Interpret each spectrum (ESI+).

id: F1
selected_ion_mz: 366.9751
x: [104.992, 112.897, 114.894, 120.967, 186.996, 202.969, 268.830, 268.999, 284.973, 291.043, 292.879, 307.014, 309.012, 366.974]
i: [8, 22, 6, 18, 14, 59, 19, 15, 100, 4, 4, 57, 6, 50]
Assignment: Likely inorganic or metal-containing ion. Retention 0.4 min.

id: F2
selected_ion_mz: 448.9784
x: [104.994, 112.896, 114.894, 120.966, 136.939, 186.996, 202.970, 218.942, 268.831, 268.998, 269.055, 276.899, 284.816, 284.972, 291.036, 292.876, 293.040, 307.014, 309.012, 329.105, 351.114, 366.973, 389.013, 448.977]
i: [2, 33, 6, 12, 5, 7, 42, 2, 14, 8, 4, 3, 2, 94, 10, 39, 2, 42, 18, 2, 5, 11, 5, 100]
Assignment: Likely inorganic or metal-containing ion. Retention 0.4 min.

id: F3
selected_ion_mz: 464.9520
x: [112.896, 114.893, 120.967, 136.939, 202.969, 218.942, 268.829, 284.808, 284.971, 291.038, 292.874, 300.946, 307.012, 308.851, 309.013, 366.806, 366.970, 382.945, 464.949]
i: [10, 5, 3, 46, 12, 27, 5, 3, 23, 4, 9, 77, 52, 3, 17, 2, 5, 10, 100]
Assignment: Likely inorganic or metal-containing ion. Retention 0.4 min.

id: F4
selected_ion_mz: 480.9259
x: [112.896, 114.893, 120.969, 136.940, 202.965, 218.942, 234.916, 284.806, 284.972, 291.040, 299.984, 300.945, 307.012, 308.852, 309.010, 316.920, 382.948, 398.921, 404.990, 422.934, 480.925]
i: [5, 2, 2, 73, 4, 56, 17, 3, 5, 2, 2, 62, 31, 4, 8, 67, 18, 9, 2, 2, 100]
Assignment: Likely inorganic or metal-containing ion. Retention 0.4 min.

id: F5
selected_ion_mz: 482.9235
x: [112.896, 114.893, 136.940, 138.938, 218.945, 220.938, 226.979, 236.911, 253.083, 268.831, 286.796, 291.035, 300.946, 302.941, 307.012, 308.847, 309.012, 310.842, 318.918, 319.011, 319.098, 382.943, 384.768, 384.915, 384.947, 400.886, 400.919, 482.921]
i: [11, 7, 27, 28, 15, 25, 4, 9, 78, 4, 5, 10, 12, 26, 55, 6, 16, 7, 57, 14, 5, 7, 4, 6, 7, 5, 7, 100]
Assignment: Likely inorganic or metal-containing ion. This scan alone may not settle the call. Retention 0.4 min.

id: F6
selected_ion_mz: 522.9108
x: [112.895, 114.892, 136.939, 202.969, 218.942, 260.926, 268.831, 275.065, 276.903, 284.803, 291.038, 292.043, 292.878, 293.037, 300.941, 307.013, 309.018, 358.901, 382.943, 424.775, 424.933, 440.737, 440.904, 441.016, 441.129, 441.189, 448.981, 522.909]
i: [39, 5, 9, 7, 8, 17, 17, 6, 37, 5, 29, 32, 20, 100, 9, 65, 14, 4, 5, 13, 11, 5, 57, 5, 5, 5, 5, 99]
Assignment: Likely inorganic or metal-containing ion. Retention 0.4 min.

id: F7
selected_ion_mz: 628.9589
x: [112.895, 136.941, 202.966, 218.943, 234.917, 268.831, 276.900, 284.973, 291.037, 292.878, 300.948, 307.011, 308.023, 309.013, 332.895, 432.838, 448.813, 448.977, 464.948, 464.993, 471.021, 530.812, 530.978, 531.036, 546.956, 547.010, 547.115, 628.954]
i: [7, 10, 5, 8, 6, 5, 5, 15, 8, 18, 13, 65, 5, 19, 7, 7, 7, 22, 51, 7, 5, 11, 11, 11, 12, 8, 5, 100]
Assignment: Likely inorganic or metal-containing ion. This scan alone may not settle the call. Retention 0.4 min.

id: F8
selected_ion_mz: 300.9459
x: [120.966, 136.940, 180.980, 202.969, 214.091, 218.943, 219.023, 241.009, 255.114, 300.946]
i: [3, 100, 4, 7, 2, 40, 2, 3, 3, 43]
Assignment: Likely inorganic or metal-containing ion. Retention 0.4 min.

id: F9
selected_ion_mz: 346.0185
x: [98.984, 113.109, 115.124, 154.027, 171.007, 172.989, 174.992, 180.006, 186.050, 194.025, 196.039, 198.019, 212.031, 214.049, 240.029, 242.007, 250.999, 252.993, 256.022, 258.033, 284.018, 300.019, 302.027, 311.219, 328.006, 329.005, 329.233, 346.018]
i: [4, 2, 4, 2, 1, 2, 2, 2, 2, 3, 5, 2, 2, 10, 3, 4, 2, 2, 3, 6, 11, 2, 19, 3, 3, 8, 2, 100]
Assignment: Likely metal adduct ion. Retention 0.5 min.

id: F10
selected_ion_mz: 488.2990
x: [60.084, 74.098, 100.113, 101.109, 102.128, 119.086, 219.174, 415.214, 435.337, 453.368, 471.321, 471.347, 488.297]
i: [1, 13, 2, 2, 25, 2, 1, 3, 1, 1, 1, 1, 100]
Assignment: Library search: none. Formula: undetermined. Small ions: 119.086 C9H11+, 102.128 C6H16N+. Retention 0.5 min.

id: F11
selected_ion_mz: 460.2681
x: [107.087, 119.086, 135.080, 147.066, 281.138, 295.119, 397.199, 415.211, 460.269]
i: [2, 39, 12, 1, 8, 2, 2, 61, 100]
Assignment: Best ion formula, uncertain: C26H38NO6+. Retention 0.5 min.
Annotated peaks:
m/z 119.086 C9H11+
m/z 135.080 C9H11O+
m/z 281.138 C15H21O5+
m/z 415.211 C24H31O6+ loss of C2H7N
m/z 460.269 C26H38NO6+ precursor

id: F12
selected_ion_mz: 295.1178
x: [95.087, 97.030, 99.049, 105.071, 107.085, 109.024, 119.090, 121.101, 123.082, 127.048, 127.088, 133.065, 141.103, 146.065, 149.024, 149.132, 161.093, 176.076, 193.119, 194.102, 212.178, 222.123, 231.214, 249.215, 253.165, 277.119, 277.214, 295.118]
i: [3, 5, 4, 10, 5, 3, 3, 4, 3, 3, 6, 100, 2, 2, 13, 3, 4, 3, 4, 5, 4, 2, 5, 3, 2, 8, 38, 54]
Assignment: Ion C15H19O6+, likely [M+H]+ of C15H18O6; structure open. This scan alone may not settle the call. Retention 0.6 min.
Annotated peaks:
m/z 105.071 C8H9+
m/z 107.085 C8H11+
m/z 121.101 C9H13+
m/z 133.065 C9H9O+
m/z 149.024 C8H5O3+
m/z 295.118 C15H19O6+ precursor

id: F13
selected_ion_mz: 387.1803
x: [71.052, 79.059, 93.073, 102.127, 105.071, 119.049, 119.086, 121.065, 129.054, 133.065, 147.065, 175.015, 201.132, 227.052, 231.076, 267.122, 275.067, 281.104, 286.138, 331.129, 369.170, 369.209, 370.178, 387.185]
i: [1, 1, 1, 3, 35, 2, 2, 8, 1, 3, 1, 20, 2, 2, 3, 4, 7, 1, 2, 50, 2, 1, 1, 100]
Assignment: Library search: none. Formula: undetermined. Small ions: 105.071 C8H9+, 102.127 C6H16N+. Retention 0.6 min.

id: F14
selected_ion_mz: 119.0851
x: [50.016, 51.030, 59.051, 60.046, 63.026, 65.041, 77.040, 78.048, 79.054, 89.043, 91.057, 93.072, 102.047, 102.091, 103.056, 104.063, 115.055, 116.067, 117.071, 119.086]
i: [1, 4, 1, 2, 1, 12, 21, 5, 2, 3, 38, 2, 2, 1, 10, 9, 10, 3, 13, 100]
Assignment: Best ion formula, uncertain: C9H11+. Possibly formed in the source. Retention 0.7 min.

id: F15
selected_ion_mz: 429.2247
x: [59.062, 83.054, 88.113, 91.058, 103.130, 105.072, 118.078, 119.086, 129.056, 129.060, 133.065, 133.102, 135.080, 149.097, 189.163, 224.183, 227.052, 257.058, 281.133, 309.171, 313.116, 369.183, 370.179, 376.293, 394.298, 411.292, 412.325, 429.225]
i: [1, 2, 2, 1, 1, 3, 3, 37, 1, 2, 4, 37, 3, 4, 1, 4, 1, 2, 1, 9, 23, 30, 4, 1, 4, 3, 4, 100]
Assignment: Ion C25H33O6+, likely [M+H]+ of C25H32O6; structure open. Retention 0.8 min.
Structure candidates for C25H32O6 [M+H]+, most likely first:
Cc1ccc(C2OC3COC(c4ccc(C(C)C)cc4)OC3C(C(O)CO)O2)cc1C: 12%
Cc1ccc(C2OCC3OC(c4ccc(C(C)C)cc4)OC(C(O)CO)C3O2)cc1C: 6%
something else: 82%
Annotated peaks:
m/z 119.086 C9H11+
m/z 133.065 C9H9O+
m/z 133.102 C10H13+
m/z 135.080 C9H11O+
m/z 149.097 C10H13O+
m/z 309.171 C17H25O5+
m/z 429.225 C25H33O6+ precursor

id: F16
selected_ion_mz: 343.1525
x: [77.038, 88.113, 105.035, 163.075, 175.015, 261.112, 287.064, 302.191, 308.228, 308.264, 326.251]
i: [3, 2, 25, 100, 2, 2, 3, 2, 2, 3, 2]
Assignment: Best ion formula, uncertain: C20H23O5+. This ion alone may not settle the call. Retention 0.9 min.
Annotated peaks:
m/z 163.075 C10H11O2+

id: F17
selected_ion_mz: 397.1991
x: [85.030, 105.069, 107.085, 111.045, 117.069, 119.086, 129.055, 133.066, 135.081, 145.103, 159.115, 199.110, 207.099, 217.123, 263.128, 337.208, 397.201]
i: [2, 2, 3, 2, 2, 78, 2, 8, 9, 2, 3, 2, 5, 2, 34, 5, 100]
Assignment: Composition C24H29O5+; not identified further. Retention 0.9 min.
Structure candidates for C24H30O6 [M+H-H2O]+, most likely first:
Dimethyldibenzylidene sorbitol, Cc1ccc(C2OC3COC(c4ccc(C)c(C)c4)OC3C(C(O)CO)O2)cc1C: 21%
Cc1ccc(C)c(C2OC3COC(c4cc(C)ccc4C)OC3C(C(O)CO)O2)c1: 4%
something else: 75%
Annotated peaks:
m/z 107.085 C8H11+
m/z 119.086 C9H11+
m/z 133.066 C9H9O+
m/z 135.081 C9H11O+
m/z 263.128 C15H19O4+
m/z 397.201 C24H29O5+ precursor

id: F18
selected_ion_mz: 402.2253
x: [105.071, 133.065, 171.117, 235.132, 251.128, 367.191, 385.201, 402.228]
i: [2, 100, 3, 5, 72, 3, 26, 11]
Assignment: Best ion formula, uncertain: C23H32NO5+. Retention 0.9 min.
Annotated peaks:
m/z 133.065 C9H9O+
m/z 235.132 C14H19O3+
m/z 251.128 C14H19O4+
m/z 385.201 C23H29O5+ loss of NH3
m/z 402.228 C23H32NO5+ precursor

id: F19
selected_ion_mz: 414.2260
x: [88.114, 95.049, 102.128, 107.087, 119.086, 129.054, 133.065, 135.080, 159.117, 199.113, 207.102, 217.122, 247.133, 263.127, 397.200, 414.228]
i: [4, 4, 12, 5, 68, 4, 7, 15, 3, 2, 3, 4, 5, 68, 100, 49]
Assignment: Ion C24H32NO5+, likely [M+NH4]+ of C24H28O5; structure open. Retention 1.0 min.
Annotated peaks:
m/z 95.049 C6H7O+
m/z 119.086 C9H11+
m/z 133.065 C9H9O+
m/z 135.080 C9H11O+
m/z 247.133 C15H19O3+
m/z 263.127 C15H19O4+
m/z 397.200 C24H29O5+ loss of NH3
m/z 414.228 C24H32NO5+ precursor

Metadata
Sample origin: Homo sapiens
Run details: treatment: peak exercise; method: reversed-phase LC-MS, positive mode, QTOF; clinical group: scleroderma, low risk of PAH; material: plasma
Project: Metabolomics Workbench ST000763 - GNPS - Untargeted metabolomics and lipidomics of scleroderma PAH discovery cohort
